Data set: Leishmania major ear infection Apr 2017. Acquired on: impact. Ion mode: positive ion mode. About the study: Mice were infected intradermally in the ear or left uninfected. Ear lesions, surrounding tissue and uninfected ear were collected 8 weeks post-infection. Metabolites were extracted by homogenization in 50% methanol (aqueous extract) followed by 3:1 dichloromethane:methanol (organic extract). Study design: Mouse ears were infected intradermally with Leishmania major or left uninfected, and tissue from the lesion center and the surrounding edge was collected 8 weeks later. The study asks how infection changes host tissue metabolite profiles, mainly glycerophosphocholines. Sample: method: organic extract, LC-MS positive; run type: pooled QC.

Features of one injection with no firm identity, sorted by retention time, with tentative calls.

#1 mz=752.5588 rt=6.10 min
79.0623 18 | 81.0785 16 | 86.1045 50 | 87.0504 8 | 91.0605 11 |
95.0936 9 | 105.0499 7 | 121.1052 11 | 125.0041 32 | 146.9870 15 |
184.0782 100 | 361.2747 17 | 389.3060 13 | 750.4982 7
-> Tentative composition C43H79NO7P+.
Peak assignments: 184.0782 C12H10NO+; 361.2747 C23H37O3+; 389.3060 C25H41O3+

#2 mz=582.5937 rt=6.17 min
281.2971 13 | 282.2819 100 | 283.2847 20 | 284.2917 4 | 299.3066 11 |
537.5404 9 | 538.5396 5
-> Likely N-[2-(hexadecanoylamino)ethyl]octadecanamide, CCCCCCCCCCCCCCCCCC(=O)NCCNC(=O)CCCCCCCCCCCCCCC or a close isomer (C36H72N2O2, [M+NH4]+).
Peak assignments: 281.2971 C18H37N2+; 282.2819 C18H36NO+; 299.3066 C18H39N2O+; 537.5404 C34H69N2O2+ (C2H7N lost)
Ranked candidates for C36H72N2O2 [M+NH4]+: N-[2-(hexadecanoylamino)ethyl]octadecanamide, CCCCCCCCCCCCCCCCCC(=O)NCCNC(=O)CCCCCCCCCCCCCCC (71%); none of these (29%)

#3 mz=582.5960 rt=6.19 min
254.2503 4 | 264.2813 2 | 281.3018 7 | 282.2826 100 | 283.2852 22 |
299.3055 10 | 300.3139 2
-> Tentative composition C36H76N3O2+.
Peak assignments: 282.2826 C18H36NO+; 299.3055 C18H39N2O+
Ranked candidates for C36H72N2O2 [M+NH4]+: N-[2-(hexadecanoylamino)ethyl]octadecanamide, CCCCCCCCCCCCCCCCCC(=O)NCCNC(=O)CCCCCCCCCCCCCCC (48%); none of these (52%)

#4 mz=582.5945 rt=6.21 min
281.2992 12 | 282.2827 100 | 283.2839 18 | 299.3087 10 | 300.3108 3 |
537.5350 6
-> Likely N-[2-(hexadecanoylamino)ethyl]octadecanamide, CCCCCCCCCCCCCCCCCC(=O)NCCNC(=O)CCCCCCCCCCCCCCC or a close isomer (C36H72N2O2, [M+NH4]+).
Peak assignments: 282.2827 C18H36NO+; 299.3087 C18H39N2O+; 537.5350 C34H69N2O2+ (C2H7N lost)
Ranked candidates for C36H72N2O2 [M+NH4]+: N-[2-(hexadecanoylamino)ethyl]octadecanamide, CCCCCCCCCCCCCCCCCC(=O)NCCNC(=O)CCCCCCCCCCCCCCC (71%); none of these (29%)

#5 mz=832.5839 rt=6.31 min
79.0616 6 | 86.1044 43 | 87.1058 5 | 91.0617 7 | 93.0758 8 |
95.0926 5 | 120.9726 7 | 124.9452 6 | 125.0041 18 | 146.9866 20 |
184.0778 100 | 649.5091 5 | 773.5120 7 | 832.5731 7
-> C48H83NO8P+; most likely C48H82NO8P as [M+H]+. No structure assigned. Class: Glycerophospholipids.
Peak assignments: 184.0778 C12H10NO+; 773.5120 C45H74O8P+ (C3H9N lost)

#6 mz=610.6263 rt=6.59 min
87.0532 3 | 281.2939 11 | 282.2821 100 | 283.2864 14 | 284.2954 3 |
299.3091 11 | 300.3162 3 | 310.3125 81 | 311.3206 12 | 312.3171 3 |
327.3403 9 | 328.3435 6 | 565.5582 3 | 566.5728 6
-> Ranked ion formulas (unconfirmed): C38H80N3O2+ 0.15.

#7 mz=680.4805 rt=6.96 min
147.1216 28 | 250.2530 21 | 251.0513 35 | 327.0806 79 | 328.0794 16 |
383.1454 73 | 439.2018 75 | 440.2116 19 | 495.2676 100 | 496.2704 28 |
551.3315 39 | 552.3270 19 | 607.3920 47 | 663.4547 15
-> Tentative composition C42H67NO4P+. Class: Organic phosphoric acids and derivatives.
Peak assignments: 250.2530 C17H32N+; 383.1454 C22H24O4P+; 439.2018 C26H32O4P+; 495.2676 C30H40O4P+ (C12H27N lost); 551.3315 C34H48O4P+ (C8H19N lost); 552.3270 C33H47NO4P+ (C9H20 lost); 607.3920 C38H56O4P+ (C4H11N lost); 663.4547 C42H64O4P+ (NH3 lost)

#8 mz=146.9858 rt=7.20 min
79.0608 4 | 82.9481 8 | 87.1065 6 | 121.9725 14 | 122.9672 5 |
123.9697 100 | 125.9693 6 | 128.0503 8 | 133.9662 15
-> Likely inorganic or metal-containing ion.

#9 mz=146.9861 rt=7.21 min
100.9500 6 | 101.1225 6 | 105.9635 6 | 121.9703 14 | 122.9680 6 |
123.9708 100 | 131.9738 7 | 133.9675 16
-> Likely inorganic or metal-containing ion. A better scan would help confirm this.

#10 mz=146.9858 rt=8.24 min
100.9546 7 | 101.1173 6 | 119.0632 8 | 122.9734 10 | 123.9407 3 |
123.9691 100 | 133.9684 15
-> Likely inorganic or metal-containing ion.

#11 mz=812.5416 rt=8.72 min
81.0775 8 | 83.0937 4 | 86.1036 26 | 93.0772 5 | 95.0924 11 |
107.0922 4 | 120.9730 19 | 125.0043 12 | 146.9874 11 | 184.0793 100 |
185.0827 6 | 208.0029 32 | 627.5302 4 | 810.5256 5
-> Composition C44H79NO10P+; not identified further. Much of the strong signal is not assigned to this ion.

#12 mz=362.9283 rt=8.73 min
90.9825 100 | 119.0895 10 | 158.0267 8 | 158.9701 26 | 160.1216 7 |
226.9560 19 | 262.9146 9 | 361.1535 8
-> Likely inorganic or metal-containing ion. A better scan would help confirm this.

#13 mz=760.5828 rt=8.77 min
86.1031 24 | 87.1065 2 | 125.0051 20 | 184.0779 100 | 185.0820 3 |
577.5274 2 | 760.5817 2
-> C42H83NO8P+; most likely C42H82NO8P as [M+H]+. No structure assigned. Class: Glycerophospholipids. A better scan would help confirm this.
Peak assignments: 184.0779 C12H10NO+; 760.5817 precursor

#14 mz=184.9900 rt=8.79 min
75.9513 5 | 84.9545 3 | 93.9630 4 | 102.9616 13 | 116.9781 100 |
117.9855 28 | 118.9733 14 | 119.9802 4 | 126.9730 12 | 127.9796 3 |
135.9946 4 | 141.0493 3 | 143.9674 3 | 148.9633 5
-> Likely inorganic or metal-containing ion.

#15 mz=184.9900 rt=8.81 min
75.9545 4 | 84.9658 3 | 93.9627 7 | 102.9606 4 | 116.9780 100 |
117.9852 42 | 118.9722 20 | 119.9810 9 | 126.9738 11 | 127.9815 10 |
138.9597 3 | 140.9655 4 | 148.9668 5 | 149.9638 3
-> Likely inorganic or metal-containing ion.

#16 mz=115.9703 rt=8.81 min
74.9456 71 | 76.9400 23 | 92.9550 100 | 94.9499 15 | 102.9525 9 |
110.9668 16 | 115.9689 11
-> Likely inorganic or metal-containing ion.

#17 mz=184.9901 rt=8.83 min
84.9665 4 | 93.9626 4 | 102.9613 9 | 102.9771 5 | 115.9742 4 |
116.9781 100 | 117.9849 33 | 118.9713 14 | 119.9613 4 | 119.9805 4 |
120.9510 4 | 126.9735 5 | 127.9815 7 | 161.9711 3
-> Likely inorganic or metal-containing ion.

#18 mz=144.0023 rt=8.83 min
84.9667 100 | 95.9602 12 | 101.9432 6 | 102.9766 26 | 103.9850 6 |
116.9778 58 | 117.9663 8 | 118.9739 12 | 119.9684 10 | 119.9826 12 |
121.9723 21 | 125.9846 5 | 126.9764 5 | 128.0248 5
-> Likely inorganic or metal-containing ion.

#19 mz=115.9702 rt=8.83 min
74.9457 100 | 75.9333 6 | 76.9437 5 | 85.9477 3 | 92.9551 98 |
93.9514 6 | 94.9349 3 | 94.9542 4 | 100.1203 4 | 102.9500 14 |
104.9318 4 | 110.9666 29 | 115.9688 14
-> Likely inorganic or metal-containing ion.

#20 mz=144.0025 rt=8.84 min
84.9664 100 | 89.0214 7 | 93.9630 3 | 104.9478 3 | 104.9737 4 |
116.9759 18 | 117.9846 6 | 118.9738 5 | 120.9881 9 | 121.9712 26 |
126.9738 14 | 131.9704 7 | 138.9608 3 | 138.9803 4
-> Likely inorganic or metal-containing ion.

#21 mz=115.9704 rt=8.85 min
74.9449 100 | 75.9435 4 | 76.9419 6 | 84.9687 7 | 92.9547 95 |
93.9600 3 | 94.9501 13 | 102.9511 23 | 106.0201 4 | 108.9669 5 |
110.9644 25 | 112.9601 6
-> Likely inorganic or metal-containing ion.

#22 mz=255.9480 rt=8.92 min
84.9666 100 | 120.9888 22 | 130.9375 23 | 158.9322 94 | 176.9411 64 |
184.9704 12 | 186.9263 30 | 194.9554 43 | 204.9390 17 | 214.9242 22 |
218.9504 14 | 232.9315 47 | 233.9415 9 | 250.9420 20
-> Likely inorganic or metal-containing ion. A better scan would help confirm this.

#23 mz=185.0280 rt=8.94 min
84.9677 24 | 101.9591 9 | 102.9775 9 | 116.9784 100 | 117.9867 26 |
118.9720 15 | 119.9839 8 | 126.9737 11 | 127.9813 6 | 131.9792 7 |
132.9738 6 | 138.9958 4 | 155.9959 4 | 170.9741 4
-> Likely inorganic or metal-containing ion. A better scan would help confirm this.

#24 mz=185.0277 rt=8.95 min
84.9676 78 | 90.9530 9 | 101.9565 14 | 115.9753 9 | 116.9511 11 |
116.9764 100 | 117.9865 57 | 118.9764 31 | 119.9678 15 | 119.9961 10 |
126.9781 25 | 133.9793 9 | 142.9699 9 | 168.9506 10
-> Likely inorganic or metal-containing ion. A better scan would help confirm this.

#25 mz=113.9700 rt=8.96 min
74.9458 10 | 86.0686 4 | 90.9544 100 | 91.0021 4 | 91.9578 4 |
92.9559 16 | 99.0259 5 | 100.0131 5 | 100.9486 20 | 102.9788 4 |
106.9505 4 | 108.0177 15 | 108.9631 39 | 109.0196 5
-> Likely inorganic or metal-containing ion. A better scan would help confirm this.

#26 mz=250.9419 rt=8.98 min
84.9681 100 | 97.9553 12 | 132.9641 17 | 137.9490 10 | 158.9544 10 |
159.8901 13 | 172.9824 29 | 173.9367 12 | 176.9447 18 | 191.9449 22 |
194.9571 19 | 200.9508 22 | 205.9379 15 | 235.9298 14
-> Likely inorganic or metal-containing ion. A better scan would help confirm this.

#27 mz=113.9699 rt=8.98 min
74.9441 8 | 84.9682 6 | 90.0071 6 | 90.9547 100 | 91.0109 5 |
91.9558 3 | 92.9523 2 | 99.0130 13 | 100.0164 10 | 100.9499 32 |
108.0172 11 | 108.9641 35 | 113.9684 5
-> Likely inorganic or metal-containing ion. A better scan would help confirm this.

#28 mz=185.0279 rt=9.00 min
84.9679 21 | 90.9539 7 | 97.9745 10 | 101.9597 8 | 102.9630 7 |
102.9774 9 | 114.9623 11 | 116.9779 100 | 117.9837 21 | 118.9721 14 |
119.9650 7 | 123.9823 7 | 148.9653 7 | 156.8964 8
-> Likely inorganic or metal-containing ion. A better scan would help confirm this.

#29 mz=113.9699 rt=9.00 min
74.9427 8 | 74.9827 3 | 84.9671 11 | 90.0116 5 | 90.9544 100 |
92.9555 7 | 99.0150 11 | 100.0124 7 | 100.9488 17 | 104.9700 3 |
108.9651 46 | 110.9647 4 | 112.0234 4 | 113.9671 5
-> Likely inorganic or metal-containing ion. A better scan would help confirm this.
